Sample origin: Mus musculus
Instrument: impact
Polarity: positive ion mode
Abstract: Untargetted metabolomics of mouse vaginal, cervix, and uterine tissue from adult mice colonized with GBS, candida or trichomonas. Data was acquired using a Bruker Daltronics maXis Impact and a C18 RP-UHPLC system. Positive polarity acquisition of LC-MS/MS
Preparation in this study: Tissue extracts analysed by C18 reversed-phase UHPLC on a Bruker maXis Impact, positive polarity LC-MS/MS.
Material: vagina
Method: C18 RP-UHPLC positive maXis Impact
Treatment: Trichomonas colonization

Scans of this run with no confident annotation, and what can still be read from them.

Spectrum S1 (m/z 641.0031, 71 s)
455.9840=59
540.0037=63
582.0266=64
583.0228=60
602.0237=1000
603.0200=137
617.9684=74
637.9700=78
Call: Reads as inorganic or metal-containing ion. This scan alone may not settle the call. (p = 0.69)

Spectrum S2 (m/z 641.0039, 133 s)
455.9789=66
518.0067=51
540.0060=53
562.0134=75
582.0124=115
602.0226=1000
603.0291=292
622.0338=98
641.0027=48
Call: Reads as inorganic or metal-containing ion. This scan alone may not settle the call. (p = 0.77)

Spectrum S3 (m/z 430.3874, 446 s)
158.9674=62
184.0703=61
311.2937=1000 C20H39O2+
312.2984=203
430.3893=132 precursor
Call: Tentatively bis(2-hydroxyethyl)-methyl-(2-octadecanoyloxyethyl)azanium, CCCCCCCCCCCCCCCCCC(=O)OCC[N+](C)(CCO)CCO or a related isomer (C25H52NO4, [M]+). (p = 0.62).
Structure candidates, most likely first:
- 0.62 bis(2-hydroxyethyl)-methyl-(2-octadecanoyloxyethyl)azanium, CCCCCCCCCCCCCCCCCC(=O)OCC[N+](C)(CCO)CCO as [M]+
- 0.04 2-(2-prop-2-enoxyethoxy)ethyl octadecanoate, C=CCOCCOCCOC(=O)CCCCCCCCCCCCCCCCC as [M+NH4]+
- 0.03 2-[2-[2-(methylamino)ethoxy]ethoxy]ethyl octadecanoate, CCCCCCCCCCCCCCCCCC(=O)OCCOCCOCCNC as [M+H]+
- 0.31 something else

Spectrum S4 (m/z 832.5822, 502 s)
86.0970=31
146.9805=130
184.0721=1000
185.0758=51
627.5349=43
649.5178=121
650.5212=57
651.5333=50
773.5131=98 C43H75NaO8P+ (C3H9N lost)
774.5148=49
832.5829=160 precursor
Call: Best ion formula, uncertain: C46H84NNaO8P+. Class: Glycerophospholipids. (p = 0.61)

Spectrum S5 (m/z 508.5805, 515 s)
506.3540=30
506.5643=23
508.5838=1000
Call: Ion formula C35H74N+; adduct and structure open.

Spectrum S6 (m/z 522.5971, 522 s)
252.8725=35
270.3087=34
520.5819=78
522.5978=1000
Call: Reads as inorganic or metal-containing ion. (p = 0.80)

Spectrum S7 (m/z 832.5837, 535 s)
86.0970=103 C5H12N+
146.9809=590 C2H5NaO4P+
147.9846=17
164.9922=45 C2H7NaO5P+
184.0721=539
185.0744=23
341.3038=65 C21H41O3+
489.2371=43 C25H39NaO6P+
627.5348=159
628.5389=74
629.5432=29
649.5176=802
650.5198=322
651.5250=97
652.5332=26
773.5098=680 C43H75NaO8P+ (C3H9N lost)
774.5148=336
775.5182=91
776.5271=25
832.5839=1000 precursor
Call: Best ion formula, uncertain: C46H84NNaO8P+. Class: Glycerophospholipids. (p = 0.61)

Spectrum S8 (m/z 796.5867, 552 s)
86.0980=61
124.9977=33
146.9810=308
162.9551=65
164.9888=30
184.0727=1000 C5H15NO4P+
185.0751=46
573.4932=23
577.5221=52 C37H69O4+
591.5311=34
599.4969=38
600.4948=27
603.5330=48 C39H71O4+
613.5183=21
625.5128=42
626.5187=21
649.5045=24
655.5716=30
656.5686=35
697.4760=26
723.5001=52 C41H72O8P+ (C4H11N lost)
724.4938=36
734.5213=58
735.5216=29
737.5095=35
739.4700=47
749.5133=48
756.5530=35
757.5557=33
760.5790=43
773.5018=37
782.5631=163
783.5722=59
793.5870=33
794.6021=50
Call: Best ion formula, uncertain: C45H83NO8P+.

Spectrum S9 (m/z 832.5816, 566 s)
86.0958=89 C5H12N+
124.9986=21
146.9809=662 C2H5NaO4P+
164.9909=73
184.0727=530
207.9945=56
226.9478=28
341.3057=107 C21H41O3+
443.2696=22
489.2388=34 C25H39NaO6P+
506.3599=24
599.4999=35
627.4900=31
627.5356=156
628.5397=83
629.5569=32
648.5100=24
649.5162=726
650.5197=299
651.5293=141
652.5272=27
652.6000=45
723.4893=23
745.4800=22
747.4958=22
756.5571=30
773.5084=611 C43H75NaO8P+ (C3H9N lost)
774.5168=319 C43H76NaO8P+•
775.5250=141 C43H77NaO8P+ (C3H7N lost)
776.5366=21
776.5995=24
777.6047=26
782.5663=37
783.5681=40
808.5884=35
832.5845=1000 precursor
Call: Best ion formula, uncertain: C46H84NNaO8P+. Class: Glycerophospholipids. (p = 0.61)

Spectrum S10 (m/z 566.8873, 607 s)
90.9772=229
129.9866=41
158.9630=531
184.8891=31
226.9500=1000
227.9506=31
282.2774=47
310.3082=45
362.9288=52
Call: Reads as inorganic or metal-containing ion. (p = 0.80)

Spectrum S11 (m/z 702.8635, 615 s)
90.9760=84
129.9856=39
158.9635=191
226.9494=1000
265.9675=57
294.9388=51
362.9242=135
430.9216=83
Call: Probably not a sample metabolite as such: salt cluster ion, C7H14O21P2Na9+. This scan alone may not settle the call. (p = 0.69)

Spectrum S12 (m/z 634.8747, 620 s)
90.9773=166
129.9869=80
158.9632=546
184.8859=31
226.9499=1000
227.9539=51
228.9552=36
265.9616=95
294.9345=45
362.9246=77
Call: Reads as inorganic or metal-containing ion. (p = 0.80)

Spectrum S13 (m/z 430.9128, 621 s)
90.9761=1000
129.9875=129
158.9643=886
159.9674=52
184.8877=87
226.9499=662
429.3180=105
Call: Reads as inorganic or metal-containing ion. (p = 0.80)

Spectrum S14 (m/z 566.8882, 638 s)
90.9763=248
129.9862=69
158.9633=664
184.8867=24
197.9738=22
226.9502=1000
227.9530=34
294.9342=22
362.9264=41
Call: Reads as inorganic or metal-containing ion. (p = 0.80)

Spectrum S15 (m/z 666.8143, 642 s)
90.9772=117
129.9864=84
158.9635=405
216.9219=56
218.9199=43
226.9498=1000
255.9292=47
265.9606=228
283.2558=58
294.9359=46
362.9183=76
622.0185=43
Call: Reads as inorganic or metal-containing ion. (p = 0.80)

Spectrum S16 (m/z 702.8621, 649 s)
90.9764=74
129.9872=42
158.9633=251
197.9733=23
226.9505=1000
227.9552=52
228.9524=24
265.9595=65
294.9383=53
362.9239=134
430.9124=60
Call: Probably not a sample metabolite as such: salt cluster ion, C7H14O21P2Na9+. This scan alone may not settle the call. (p = 0.73)
